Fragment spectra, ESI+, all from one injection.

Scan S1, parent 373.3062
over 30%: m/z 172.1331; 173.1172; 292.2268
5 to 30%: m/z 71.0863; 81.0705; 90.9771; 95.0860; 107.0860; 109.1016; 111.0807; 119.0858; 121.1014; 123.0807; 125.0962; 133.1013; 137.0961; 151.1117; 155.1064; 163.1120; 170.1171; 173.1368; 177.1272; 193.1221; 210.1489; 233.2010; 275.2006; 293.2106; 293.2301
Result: Tentative composition C20H41N2O4+. Another ion of the same compound would help confirm this. Retention time: 3.7 min.
Peak assignments: 71.0863 C5H11+; 81.0705 C6H9+; 95.0860 C7H11+; 107.0860 C8H11+; 109.1016 C8H13+; 111.0807 C7H11O+; 119.0858 C9H11+; 121.1014 C9H13+; 123.0807 C8H11O+; 125.0962 C8H13O+; 133.1013 C10H13+; 137.0961 C9H13O+; 151.1117 C10H15O+; 155.1064 C9H15O2+; 163.1120 C11H15O+; 170.1171 C9H16NO2+; 172.1331 C9H18NO2+; 173.1172 C9H17O3+; 177.1272 C12H17O+; 193.1221 C12H17O2+; 292.2268 C18H30NO2+

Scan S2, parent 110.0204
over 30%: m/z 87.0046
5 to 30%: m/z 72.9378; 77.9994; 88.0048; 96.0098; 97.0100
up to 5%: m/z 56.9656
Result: Reads as magnesium adduct ion (MgC2H4N3O+). This scan alone may not settle the call. Retention time: 3.7 min.

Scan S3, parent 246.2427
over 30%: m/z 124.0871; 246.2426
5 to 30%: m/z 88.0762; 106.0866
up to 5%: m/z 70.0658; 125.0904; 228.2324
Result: Composition C14H32NO2+; not identified further. Retention time: 3.7 min.

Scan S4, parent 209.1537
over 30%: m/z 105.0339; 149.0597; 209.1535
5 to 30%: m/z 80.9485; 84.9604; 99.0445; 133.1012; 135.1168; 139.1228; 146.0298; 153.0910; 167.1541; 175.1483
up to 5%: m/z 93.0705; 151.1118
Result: Tentative composition C13H21O2+. Retention time: 3.8 min.

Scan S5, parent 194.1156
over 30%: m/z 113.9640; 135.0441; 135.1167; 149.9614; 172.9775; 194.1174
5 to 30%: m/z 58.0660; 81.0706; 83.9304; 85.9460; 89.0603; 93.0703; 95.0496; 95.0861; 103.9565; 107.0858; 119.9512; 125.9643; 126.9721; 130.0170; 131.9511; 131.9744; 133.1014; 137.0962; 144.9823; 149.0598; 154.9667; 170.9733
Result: Reads as inorganic or metal-containing ion. This scan alone may not settle the call. Retention time: 3.8 min.

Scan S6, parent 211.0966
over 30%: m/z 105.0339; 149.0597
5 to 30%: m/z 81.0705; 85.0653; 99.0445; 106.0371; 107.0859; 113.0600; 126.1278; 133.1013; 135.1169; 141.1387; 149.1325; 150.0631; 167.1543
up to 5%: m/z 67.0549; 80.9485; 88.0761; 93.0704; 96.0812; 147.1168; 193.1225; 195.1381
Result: Likely formula C11H14O4 ([M+H]+, ion C11H15O4+). Retention time: 3.8 min.
Peak assignments: 67.0549 C5H7+; 81.0705 C6H9+; 85.0653 C5H9O+; 93.0704 C7H9+; 99.0445 C5H7O2+; 105.0339 C7H5O+; 107.0859 C8H11+; 113.0600 C6H9O2+; 133.1013 C10H13+; 149.0597 C9H9O2+
Candidates for C11H14O4 [M+H]+, with the chance of each: 2-(2-Hydroxyethoxy)ethyl benzoate, O=C(OCCOCCO)c1ccccc1 (22%); not listed (78%)

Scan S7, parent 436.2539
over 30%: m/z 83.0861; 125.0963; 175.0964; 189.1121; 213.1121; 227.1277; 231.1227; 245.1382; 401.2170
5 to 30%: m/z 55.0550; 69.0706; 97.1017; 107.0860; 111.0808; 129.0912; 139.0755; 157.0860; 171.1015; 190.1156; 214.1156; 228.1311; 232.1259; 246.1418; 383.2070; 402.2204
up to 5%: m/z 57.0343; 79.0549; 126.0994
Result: Tentative composition C20H38NO9+. Retention time: 3.8 min.
Peak assignments: 55.0550 C4H7+; 57.0343 C3H5O+; 69.0706 C5H9+; 79.0549 C6H7+; 83.0861 C6H11+; 97.1017 C7H13+; 107.0860 C8H11+; 111.0808 C7H11O+; 125.0963 C8H13O+; 129.0912 C7H13O2+; 139.0755 C8H11O2+; 157.0860 C8H13O3+; 171.1015 C9H15O3+; 175.0964 C8H15O4+; 189.1121 C9H17O4+; 213.1121 C11H17O4+; 227.1277 C12H19O4+; 231.1227 C11H19O5+; 245.1382 C12H21O5+; 383.2070 C20H31O7+; 401.2170 C20H33O8+

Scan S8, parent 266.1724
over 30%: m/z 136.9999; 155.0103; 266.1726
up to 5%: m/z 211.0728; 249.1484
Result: Composition C13H25NNaO3+; not identified further. Another ion of the same compound would help confirm this. Retention time: 3.8 min.

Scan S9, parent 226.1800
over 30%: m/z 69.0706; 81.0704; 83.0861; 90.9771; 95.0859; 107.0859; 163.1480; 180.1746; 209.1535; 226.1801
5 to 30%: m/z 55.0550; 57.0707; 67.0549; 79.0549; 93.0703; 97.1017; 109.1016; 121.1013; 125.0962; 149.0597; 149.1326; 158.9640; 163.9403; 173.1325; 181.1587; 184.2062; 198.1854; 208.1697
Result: Tentative composition C13H24NO2+. Retention time: 3.8 min.
Peak assignments: 55.0550 C4H7+; 57.0707 C4H9+; 67.0549 C5H7+; 69.0706 C5H9+; 79.0549 C6H7+; 81.0704 C6H9+; 83.0861 C6H11+; 93.0703 C7H9+; 95.0859 C7H11+; 97.1017 C7H13+; 107.0859 C8H11+; 109.1016 C8H13+; 121.1013 C9H13+; 125.0962 C8H13O+; 149.1326 C11H17+; 163.1480 C12H19+; 173.1325 C13H17+; 180.1746 C12H22N+; 181.1587 C12H21O+; 198.1854 C12H24NO+; 208.1697 C13H22NO+; 209.1535 C13H21O2+; 226.1801 C13H24NO2+ (precursor)

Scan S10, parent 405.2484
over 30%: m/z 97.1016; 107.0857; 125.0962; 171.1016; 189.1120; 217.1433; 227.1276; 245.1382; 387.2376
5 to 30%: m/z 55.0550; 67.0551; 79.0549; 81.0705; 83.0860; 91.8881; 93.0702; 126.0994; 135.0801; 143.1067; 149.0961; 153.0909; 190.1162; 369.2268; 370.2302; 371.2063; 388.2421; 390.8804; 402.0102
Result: Tentative composition C20H37O8+. Retention time: 3.9 min.
Peak assignments: 55.0550 C4H7+; 67.0551 C5H7+; 79.0549 C6H7+; 81.0705 C6H9+; 83.0860 C6H11+; 93.0702 C7H9+; 97.1016 C7H13+; 107.0857 C8H11+; 125.0962 C8H13O+; 135.0801 C9H11O+; 143.1067 C8H15O2+; 149.0961 C10H13O+; 153.0909 C9H13O2+; 171.1016 C9H15O3+; 189.1120 C9H17O4+; 217.1433 C11H21O4+; 227.1276 C12H19O4+; 245.1382 C12H21O5+; 371.2063 C19H31O7+; 387.2376 C20H35O7+

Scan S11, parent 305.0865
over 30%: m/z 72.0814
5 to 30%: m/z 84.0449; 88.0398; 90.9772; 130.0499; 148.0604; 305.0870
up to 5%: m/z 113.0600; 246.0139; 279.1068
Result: By mass alone: 130.0499 C5H8NO3+, 88.0398 C3H6NO2+, 84.0449 C4H6NO+. Retention time: 3.9 min.

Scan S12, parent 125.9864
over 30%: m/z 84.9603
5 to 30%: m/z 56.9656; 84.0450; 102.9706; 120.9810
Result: Reads as calcium adduct ion (CaC3H4NO2+). Retention time: 3.9 min.

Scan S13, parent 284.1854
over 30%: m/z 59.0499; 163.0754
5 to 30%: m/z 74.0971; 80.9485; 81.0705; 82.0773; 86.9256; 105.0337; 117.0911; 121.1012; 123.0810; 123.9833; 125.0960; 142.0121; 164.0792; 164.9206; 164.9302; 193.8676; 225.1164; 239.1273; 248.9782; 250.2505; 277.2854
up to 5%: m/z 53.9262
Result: Tentative composition C15H26NO4+. Some main peaks are unassigned, so the spectrum may be mixed. Retention time: 3.9 min.

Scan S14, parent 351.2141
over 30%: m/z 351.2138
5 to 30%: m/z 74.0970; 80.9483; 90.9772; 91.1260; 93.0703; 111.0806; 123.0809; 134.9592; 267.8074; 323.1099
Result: Composition C18H32NaO5+; not identified further. Another ion of the same compound would help confirm this. Retention time: 3.9 min.

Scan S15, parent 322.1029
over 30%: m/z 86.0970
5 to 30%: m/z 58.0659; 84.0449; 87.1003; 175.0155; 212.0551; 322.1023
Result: By mass alone: 86.0970 C5H12N+, 84.0449 C4H6NO+. Possible markers: 86.0970 (leucine or isoleucine immonium). Formula candidates: C10H22NNaO7P+ (score 0.14, explains 41%). Retention time: 3.9 min.

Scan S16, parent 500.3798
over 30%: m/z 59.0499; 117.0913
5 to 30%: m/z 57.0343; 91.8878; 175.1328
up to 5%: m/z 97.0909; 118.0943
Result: Likely PPG (8), CC(O)COC(C)COC(C)COC(C)COC(C)COC(C)COC(C)COC(C)CO (C24H50O9, [M+NH4]+). This scan alone may not settle the call. Retention time: 4.0 min.
Peak assignments: 57.0343 C3H5O+; 59.0499 C3H7O+; 117.0913 C6H13O2+; 175.1328 C9H19O3+
Candidates for C24H50O9 [M+NH4]+, with the chance of each: PPG (8), CC(O)COC(C)COC(C)COC(C)COC(C)COC(C)COC(C)COC(C)CO (84%); not listed (16%)

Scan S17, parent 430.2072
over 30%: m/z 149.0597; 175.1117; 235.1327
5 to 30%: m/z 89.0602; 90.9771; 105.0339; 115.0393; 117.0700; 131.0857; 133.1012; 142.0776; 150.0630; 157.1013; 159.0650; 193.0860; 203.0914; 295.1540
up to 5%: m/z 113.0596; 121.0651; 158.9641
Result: Likely formula C20H28O9 ([M+NH4]+, ion C20H32NO9+). Likely class: Benzene and substituted derivatives. This scan alone may not settle the call. Retention time: 4.0 min.
Peak assignments: 89.0602 C4H9O2+; 105.0339 C7H5O+; 113.0596 C6H9O2+; 115.0393 C5H7O3+; 117.0700 C9H9+; 121.0651 C8H9O+; 131.0857 C10H11+; 133.1012 C10H13+; 149.0597 C9H9O2+; 157.1013 C12H13+; 159.0650 C7H11O4+; 175.1117 C12H15O+; 193.0860 C11H13O3+; 203.0914 C9H15O5+; 235.1327 C14H19O3+; 295.1540 C16H23O5+
Candidates for C20H28O9 [M+NH4]+, with the chance of each: O=C(CCCC(=O)OCCOCCOC(=O)c1ccccc1)OCCOCCO (in silico) (11%); not listed (89%)

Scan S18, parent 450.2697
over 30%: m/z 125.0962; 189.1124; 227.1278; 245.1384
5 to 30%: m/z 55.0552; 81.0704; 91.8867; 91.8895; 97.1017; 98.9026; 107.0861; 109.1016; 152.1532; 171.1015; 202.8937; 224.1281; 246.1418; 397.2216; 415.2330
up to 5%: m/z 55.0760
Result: Tentative composition C21H40NO9+. Retention time: 4.0 min.
Peak assignments: 55.0552 C4H7+; 81.0704 C6H9+; 97.1017 C7H13+; 107.0861 C8H11+; 109.1016 C8H13+; 125.0962 C8H13O+; 171.1015 C9H15O3+; 189.1124 C9H17O4+; 224.1281 C12H18NO3+; 227.1278 C12H19O4+; 245.1384 C12H21O5+; 415.2330 C21H35O8+

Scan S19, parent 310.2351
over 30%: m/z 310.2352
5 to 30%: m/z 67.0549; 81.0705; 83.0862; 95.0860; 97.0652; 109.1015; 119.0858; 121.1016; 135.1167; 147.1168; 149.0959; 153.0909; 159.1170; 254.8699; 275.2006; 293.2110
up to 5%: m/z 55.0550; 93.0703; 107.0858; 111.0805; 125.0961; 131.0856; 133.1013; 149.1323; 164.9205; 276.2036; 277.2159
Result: Composition C16H33NNaO3+; not identified further. Another ion of the same compound would help confirm this. Retention time: 4.0 min.
Peak assignments: 55.0550 C4H7+; 67.0549 C5H7+; 81.0705 C6H9+; 83.0862 C6H11+; 93.0703 C7H9+; 95.0860 C7H11+; 97.0652 C6H9O+; 107.0858 C8H11+; 109.1015 C8H13+; 111.0805 C7H11O+; 119.0858 C9H11+; 121.1016 C9H13+; 125.0961 C8H13O+; 131.0856 C10H11+; 133.1013 C10H13+; 135.1167 C10H15+; 147.1168 C11H15+; 149.0959 C10H13O+; 149.1323 C11H17+; 153.0909 C9H13O2+; 159.1170 C12H15+; 310.2352 C16H33NNaO3+ (precursor)

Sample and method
Species: Homo sapiens
MS platform: Q Exactive
Study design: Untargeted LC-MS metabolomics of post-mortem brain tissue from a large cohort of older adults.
This injection: material: brain tissue
Data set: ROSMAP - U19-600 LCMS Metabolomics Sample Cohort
Tags: brain
Accession: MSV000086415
